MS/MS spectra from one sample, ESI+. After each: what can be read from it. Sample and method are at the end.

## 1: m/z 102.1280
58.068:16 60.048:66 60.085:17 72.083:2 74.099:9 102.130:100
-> Ion formula probably C6H16N+. It comes off at 8.7 min.

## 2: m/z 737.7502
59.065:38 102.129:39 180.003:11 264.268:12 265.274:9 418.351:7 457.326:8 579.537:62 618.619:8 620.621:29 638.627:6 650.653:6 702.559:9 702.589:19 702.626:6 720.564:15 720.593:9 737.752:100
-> By mass alone: 102.129 C6H16N+. It comes off at 8.6 min.

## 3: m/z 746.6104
161.131:3 217.199:3 221.223:3 233.229:4[C17H29+] 287.265:3 369.352:85[C27H45+] 579.430:3 580.442:17[C37H58NO4+] 711.551:5 746.600:100
-> Probably CE 22:6;O2, C49H76O4, as [M+NH4]+. Estimated probability 0.77. It comes off at 8.7 min.

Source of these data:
Run type: pooled QC
Method: positive ion mode
Study: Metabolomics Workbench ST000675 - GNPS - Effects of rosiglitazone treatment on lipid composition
